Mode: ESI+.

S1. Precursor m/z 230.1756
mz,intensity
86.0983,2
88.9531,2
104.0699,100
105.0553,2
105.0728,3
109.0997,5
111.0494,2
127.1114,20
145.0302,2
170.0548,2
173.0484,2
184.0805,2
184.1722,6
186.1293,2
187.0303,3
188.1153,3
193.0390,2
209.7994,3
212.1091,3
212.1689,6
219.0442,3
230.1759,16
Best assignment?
Tentatively 2-acetamidodecanoic acid, CCCCCCCCC(NC(C)=O)C(=O)O (C12H23NO3, [M+H]+). A better scan would help confirm this. Elutes at 4.5 min.
Annotated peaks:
- 230.1759: C12H24NO3+ precursor
- 127.1114: C8H15O+ loss of C4H9NO2
- 104.0699: C4H10NO2+ loss of C8H14O
Chance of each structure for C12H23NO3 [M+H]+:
- 2-acetamidodecanoic acid, CCCCCCCCC(NC(C)=O)C(=O)O: 0.51
- other: 0.49

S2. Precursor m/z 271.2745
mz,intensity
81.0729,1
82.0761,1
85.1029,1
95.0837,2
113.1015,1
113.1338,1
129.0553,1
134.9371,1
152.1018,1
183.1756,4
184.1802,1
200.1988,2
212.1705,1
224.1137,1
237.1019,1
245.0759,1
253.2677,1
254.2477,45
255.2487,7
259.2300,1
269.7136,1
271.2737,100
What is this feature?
Likely putrescine-C12:0, CCCCCCCCCCCC(=O)NCCCCN or a close isomer (C16H34N2O, [M+H]+). A better scan would help confirm this. Elutes at 4.9 min.
Annotated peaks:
- 271.2737: C16H35N2O+ precursor
- 254.2477: C16H32NO+ loss of NH3
Chance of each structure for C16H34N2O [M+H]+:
- putrescine-C12:0, CCCCCCCCCCCC(=O)NCCCCN: 0.16
- 4-amino-N-dodecylbutanamide, CCCCCCCCCCCCNC(=O)CCCN: 0.06
- other: 0.78

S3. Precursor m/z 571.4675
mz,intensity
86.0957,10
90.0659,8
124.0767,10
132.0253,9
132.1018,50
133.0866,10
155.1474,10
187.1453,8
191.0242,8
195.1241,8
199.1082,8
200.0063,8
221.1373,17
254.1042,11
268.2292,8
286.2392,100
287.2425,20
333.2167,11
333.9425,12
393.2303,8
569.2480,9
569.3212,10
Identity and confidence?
The ion is C32H63N2O6+. A better scan would help confirm this. Elutes at 5.8 min.
Annotated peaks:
- 286.2392: C19H30N2+•
- 132.1018: C6H14NO2+
- 86.0957: C5H12N+

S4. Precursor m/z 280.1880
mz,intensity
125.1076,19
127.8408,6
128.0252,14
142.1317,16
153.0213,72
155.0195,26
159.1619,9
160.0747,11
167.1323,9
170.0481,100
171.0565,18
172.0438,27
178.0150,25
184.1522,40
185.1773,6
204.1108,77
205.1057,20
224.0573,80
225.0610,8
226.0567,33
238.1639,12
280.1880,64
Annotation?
The ion is C14H27NNaO3+. Another ion of the same compound would help confirm this. Elutes at 5.6 min.

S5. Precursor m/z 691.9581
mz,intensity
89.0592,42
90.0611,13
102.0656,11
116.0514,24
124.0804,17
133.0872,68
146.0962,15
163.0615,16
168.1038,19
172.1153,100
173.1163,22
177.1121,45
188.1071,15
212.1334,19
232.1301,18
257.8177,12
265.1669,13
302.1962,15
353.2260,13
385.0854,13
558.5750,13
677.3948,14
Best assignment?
Small ions: 146.0962 C10H12N+, 102.0656 C3H8N3O+, 89.0592 C4H9O2+. Elutes at 4.6 min.

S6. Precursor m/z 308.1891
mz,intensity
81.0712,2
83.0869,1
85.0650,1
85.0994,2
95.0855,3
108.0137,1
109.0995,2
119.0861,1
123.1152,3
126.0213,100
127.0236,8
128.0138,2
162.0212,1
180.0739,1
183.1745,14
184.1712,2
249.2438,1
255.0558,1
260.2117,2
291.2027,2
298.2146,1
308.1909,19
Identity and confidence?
A weak lead: FA 12:0 amide of taurine, C14H29NO4S, [M+H]+. A better scan would help confirm this. Elutes at 4.6 min.
Annotated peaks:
- 308.1909: C14H30NO4S+ precursor
- 183.1745: C12H23O+ loss of C2H7NO3S
- 126.0213: C2H8NO3S+ loss of C12H22O

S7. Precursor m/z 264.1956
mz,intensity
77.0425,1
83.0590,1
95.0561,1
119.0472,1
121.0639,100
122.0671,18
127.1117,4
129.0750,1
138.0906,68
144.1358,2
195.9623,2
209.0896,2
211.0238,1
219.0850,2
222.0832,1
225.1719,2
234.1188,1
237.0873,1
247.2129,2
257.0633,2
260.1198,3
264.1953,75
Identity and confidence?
[M+H]+ of C16H25NO2; a weak lead is N-[2-(4-hydroxyphenyl)ethyl]octanamide, CCCCCCCC(=O)NCCc1ccc(O)cc1 or something close to it. A better scan would help confirm this. Elutes at 4.9 min.
Annotated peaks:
- 264.1953: C16H26NO2+ precursor
- 138.0906: C8H12NO+ loss of C8H14O
- 121.0639: C8H9O+ loss of C8H17NO
Chance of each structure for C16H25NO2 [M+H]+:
- N-[2-(4-hydroxyphenyl)ethyl]octanamide, CCCCCCCC(=O)NCCc1ccc(O)cc1: 0.40
- other: 0.60

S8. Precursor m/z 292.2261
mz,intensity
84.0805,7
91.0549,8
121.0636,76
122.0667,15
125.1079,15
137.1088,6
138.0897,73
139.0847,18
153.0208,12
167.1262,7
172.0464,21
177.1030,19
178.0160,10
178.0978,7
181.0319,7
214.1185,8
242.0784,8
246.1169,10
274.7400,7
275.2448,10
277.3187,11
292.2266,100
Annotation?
Ion formula probably C18H30NO2+. Elutes at 5.6 min.

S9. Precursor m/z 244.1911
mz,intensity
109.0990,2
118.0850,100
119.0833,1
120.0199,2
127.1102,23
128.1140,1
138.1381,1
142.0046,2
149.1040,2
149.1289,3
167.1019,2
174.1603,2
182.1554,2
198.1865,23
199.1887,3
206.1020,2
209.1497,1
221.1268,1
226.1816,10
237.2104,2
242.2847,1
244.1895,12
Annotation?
Likely formula C13H25NO3 ([M+H]+, ion C13H26NO3+). A better scan would help confirm this. Elutes at 4.8 min.
Annotated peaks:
- 244.1895: C13H26NO3+ precursor
- 118.0850: C5H12NO2+ loss of C8H14O
Chance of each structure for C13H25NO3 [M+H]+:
- ethyl (2S)-4-methyl-2-(pentanoylamino)pentanoate, CCCCC(=O)NC(CC(C)C)C(=O)OCC: 0.08
- ethyl 4-methyl-2-(3-methylbutanoylamino)pentanoate, CCOC(=O)C(CC(C)C)NC(=O)CC(C)C: 0.04
- other: 0.88

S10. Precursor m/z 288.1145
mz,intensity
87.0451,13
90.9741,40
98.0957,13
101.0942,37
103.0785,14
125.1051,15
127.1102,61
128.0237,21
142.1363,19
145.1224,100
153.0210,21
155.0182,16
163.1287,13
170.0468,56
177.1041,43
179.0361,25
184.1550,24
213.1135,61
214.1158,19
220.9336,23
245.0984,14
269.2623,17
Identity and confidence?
Small ions: 98.0957 C6H12N+. Elutes at 4.8 min.

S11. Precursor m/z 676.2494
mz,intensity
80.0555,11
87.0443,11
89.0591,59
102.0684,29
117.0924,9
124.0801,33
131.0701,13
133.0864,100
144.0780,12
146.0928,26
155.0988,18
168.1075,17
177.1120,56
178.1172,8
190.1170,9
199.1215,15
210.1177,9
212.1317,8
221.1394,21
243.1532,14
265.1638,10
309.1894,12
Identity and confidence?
Small ions: 131.0701 C6H11O3+, 89.0591 C4H9O2+, 87.0443 C4H7O2+. Elutes at 4.6 min.

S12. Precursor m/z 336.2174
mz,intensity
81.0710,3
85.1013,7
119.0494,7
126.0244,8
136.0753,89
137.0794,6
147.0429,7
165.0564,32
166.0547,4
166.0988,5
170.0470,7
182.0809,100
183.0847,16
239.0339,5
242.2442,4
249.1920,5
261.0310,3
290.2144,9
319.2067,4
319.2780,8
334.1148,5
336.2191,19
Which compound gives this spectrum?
Likely C10:0 N-Acyl Tyrosine, CCCCCCCCCC(=O)NC(Cc1ccc(O)cc1)C(=O)O (C19H29NO4, [M+H]+). Elutes at 5.1 min.
Annotated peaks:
- 336.2191: C19H30NO4+ precursor
- 182.0809: C9H12NO3+ loss of C10H18O
- 165.0564: C12H7N+•
- 147.0429: C9H7O2+ loss of C10H23NO2
- 136.0753: C8H10NO+ tyrosine immonium
- 119.0494: C8H7O+
- 85.1013: C6H13+
Chance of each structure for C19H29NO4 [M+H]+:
- C10:0 N-Acyl Tyrosine, CCCCCCCCCC(=O)NC(Cc1ccc(O)cc1)C(=O)O: 0.73
- other: 0.27

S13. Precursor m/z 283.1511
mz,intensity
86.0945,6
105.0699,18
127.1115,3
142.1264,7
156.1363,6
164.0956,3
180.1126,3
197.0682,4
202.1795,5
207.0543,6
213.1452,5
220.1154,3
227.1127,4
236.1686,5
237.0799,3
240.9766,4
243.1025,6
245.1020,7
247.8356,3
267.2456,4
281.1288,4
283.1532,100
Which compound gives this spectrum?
Small ions: 127.1115 C8H15O+, 105.0699 C8H9+. Elutes at 4.6 min.

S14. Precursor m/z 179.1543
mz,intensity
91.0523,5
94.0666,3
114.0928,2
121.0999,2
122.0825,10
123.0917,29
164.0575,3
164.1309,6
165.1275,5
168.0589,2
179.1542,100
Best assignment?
Ion formula probably C11H19N2+. This spectrum alone may not be enough to confirm it. Elutes at 4.9 min.
Annotated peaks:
- 179.1542: C11H19N2+ precursor
- 164.1309: C10H16N2+•
- 123.0917: C7H11N2+ loss of C4H8
- 122.0825: C7H10N2+•
- 121.0999: C9H13+ loss of C2H6N2
Chance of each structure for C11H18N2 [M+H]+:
- Cc1cnc(C)c(CCC(C)C)n1: 0.07
- 2,5-Dimethyl-3-(2-methylbutyl)pyrazine, CCC(C)Cc1nc(C)cnc1C: 0.03
- other: 0.90

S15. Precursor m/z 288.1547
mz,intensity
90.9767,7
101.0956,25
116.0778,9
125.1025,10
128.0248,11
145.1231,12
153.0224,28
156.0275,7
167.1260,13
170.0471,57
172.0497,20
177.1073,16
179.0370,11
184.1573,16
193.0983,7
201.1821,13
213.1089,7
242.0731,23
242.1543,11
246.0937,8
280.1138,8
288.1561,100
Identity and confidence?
Small ions: 101.0956 C6H13O+. Elutes at 4.8 min.

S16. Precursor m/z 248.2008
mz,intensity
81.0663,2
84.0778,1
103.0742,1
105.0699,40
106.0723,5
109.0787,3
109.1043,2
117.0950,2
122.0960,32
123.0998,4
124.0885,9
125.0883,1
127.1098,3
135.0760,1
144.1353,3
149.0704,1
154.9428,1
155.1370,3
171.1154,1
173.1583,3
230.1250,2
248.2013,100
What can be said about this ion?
Likely formula C16H25NO ([M+H]+, ion C16H26NO+). A better scan would help confirm this. Elutes at 5.7 min.
Annotated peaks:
- 248.2013: C16H26NO+ precursor
- 122.0960: C8H12N+ loss of C8H14O
- 105.0699: C8H9+ loss of C8H17NO

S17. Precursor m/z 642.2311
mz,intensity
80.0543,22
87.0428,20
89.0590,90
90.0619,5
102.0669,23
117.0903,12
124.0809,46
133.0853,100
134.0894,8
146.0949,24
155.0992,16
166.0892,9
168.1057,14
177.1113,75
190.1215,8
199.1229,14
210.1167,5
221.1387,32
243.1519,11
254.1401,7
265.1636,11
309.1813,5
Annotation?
Small ions: 133.0853 C6H13O3+, 117.0903 C6H13O2+, 89.0590 C4H9O2+. Elutes at 4.6 min.

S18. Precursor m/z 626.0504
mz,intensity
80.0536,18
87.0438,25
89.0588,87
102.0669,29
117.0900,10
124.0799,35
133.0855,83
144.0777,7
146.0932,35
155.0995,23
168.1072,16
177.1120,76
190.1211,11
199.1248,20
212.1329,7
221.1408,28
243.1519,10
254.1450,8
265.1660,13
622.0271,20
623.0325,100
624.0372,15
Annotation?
Small ions: 133.0855 C6H13O3+, 89.0588 C4H9O2+, 87.0438 C4H7O2+. Elutes at 4.6 min.

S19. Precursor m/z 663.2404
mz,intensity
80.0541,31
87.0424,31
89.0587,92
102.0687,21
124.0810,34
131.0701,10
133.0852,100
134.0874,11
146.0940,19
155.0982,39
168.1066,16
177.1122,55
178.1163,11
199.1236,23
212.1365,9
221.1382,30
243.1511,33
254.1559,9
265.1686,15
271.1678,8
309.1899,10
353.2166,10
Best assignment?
Small ions: 133.0852 C6H13O3+, 131.0701 C6H11O3+. Elutes at 4.6 min.

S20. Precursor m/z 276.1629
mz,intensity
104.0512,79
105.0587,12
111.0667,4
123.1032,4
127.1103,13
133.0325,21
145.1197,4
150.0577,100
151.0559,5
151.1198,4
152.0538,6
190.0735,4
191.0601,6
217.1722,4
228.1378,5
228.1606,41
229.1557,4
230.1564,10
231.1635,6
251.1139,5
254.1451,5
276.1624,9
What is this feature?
The ion is C13H26NO3S+. A better scan would help confirm this. Elutes at 4.8 min.

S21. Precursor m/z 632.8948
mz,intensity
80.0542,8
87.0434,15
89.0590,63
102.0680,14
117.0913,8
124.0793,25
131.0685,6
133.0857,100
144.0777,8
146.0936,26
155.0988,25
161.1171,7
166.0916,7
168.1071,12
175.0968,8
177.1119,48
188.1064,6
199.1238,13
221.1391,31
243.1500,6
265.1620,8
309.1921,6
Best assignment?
Small ions: 161.1171 C8H17O3+, 133.0857 C6H13O3+, 117.0913 C6H13O2+, 89.0590 C4H9O2+, 87.0434 C4H7O2+. Elutes at 4.6 min.

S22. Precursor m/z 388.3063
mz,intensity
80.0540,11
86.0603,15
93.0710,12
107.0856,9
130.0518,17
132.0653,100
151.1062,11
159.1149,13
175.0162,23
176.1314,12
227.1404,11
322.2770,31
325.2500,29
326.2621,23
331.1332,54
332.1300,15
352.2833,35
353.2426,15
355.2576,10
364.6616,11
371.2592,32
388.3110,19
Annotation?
Ion formula probably C21H42NO5+. Elutes at 5.3 min.

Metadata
Species: Homo sapiens
Acquired on: maXis
Study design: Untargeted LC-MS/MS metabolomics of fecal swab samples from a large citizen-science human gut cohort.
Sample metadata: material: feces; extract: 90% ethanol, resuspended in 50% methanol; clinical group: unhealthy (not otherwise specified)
Title: AmericanGut3K dataset
